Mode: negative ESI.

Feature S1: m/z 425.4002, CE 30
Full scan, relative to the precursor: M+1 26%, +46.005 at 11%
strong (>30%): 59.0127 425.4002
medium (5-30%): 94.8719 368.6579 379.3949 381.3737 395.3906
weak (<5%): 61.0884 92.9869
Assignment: Ion formula C27H53O3-; adduct and structure open. tR 669 s.

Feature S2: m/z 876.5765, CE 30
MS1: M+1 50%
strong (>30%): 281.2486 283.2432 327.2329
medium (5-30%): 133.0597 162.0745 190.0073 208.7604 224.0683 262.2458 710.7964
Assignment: Ion C49H83NO10P-, likely [M+HCOO]- of C48H82NO8P; structure open. Likely class: Glycerophospholipids. Estimated probability 0.90. tR 670 s.
Fragment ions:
- 224.0683 C7H15NO5P-
- 281.2486 C18H33O2-
- 283.2432 C21H31-
- 327.2329 C22H31O2-

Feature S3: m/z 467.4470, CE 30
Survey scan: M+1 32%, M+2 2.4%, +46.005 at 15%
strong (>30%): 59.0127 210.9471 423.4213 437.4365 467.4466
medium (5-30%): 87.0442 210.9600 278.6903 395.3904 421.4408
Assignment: Ion formula C30H59O3-; adduct and structure open. tR 670 s.

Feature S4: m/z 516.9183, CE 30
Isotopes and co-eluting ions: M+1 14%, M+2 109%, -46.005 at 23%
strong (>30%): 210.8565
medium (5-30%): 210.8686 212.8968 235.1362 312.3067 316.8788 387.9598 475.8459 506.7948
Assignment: Likely inorganic or metal-containing ion. Estimated probability 0.65. tR 671 s.

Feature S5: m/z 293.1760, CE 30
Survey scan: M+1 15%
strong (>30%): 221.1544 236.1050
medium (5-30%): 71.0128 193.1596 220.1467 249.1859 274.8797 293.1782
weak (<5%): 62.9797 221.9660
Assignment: [M-H]- of C17H26O4; a weak lead is CC(C)(C)C1=CC(O)(CCC(=O)O)C=C(C(C)(C)C)C1=O or something close to it. Estimated probability 0.50. tR 671 s.
Fragment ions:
- 71.0128 C3H3O2-
- 193.1596 C13H21O-
- 220.1467 C14H20O2-•
- 221.1544 C14H21O2- (C3H4O2 lost)
- 236.1050 C13H16O4-•
- 249.1859 C16H25O2- (CO2 lost)
- 293.1782 C17H25O4- (precursor)
Chance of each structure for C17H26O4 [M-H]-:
- CC(C)(C)C1=CC(O)(CCC(=O)O)C=C(C(C)(C)C)C1=O: 33%
- 2-(3,5-ditert-butyl-4-hydroxyphenoxy)propanoic acid, CC(Oc1cc(C(C)(C)C)c(O)c(C(C)(C)C)c1)C(=O)O: 10%
- none of these: 57%

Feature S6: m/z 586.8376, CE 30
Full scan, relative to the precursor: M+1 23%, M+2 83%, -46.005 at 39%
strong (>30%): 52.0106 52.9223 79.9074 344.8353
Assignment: Likely inorganic or metal-containing ion. Estimated probability 0.65. tR 674 s.

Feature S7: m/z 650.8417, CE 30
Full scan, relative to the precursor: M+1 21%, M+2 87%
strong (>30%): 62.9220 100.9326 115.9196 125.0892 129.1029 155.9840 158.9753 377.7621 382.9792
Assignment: Likely inorganic or metal-containing ion. Estimated probability 0.65. tR 675 s.

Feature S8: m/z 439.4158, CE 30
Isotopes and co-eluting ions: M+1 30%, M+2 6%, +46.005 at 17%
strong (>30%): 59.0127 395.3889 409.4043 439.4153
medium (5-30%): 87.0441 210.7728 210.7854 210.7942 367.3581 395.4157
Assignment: Ion formula probably C28H55O3-. The call may need more than this one scan. Estimated probability 0.83. tR 677 s.
Fragment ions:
- 59.0127 C2H3O2-
- 87.0441 C4H7O2-
- 367.3581 C24H47O2- (C4H8O lost)
- 395.3889 C26H51O2- (C2H4O lost)
- 409.4043 C27H53O2- (CH2O lost)
- 439.4153 C28H55O3- (precursor)

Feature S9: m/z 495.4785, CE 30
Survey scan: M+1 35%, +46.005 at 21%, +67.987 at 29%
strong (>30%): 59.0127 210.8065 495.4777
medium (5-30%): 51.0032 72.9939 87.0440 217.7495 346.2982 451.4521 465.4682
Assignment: Ion formula probably C32H63O3-. tR 679 s.

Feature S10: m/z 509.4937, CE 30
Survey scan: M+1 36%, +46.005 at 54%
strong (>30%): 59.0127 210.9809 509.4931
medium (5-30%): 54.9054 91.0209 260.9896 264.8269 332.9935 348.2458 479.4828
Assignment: Ion formula C33H65O3-; adduct and structure open. This scan alone may not settle the call. Much of the strong signal is not assigned to this ion. tR 679 s.

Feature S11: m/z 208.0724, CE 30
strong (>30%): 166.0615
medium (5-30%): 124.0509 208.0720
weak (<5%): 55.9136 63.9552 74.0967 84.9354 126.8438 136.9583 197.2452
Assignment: Precursor loses C2H2O to 166.0615. Tentative formulas, best first: C9H10N3O3-, score 0.19. tR 680 s.

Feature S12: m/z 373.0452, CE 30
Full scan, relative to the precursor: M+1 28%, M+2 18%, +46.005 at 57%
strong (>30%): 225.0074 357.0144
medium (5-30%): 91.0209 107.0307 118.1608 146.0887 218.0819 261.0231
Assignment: Tentative formulas, best first: C12H13N4O8S-, score 0.12. tR 680 s.

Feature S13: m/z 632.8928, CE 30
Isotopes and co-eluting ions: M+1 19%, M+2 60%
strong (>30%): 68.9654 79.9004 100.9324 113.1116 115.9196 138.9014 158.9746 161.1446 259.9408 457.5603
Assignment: Likely inorganic or metal-containing ion. Estimated probability 0.65. tR 682 s.

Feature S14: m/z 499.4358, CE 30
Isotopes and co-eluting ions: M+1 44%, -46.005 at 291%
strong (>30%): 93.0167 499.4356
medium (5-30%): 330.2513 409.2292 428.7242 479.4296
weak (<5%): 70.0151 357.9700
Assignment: Ion formula probably C30H59O5-. Another ion of the same compound would help confirm this. tR 684 s.

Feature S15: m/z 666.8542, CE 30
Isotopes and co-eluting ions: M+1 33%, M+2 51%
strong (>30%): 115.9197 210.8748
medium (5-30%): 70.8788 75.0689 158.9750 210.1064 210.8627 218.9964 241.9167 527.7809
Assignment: Likely inorganic or metal-containing ion. Estimated probability 0.65. tR 684 s.

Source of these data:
Instrument: Thermo Q Exactive HF-X Orbitrap
Study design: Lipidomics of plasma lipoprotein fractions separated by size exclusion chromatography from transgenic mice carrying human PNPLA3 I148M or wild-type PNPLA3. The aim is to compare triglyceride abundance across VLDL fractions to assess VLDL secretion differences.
Sample metadata: run type: pooled QC; method: reversed phase C30, polarity switching; sample source: Plasma VLDL Fraction; material: Blood (plasma); chromatography: Reversed phase; Thermo Accucore C30 (150 x 2.1 mm, 2.6 µm)
Data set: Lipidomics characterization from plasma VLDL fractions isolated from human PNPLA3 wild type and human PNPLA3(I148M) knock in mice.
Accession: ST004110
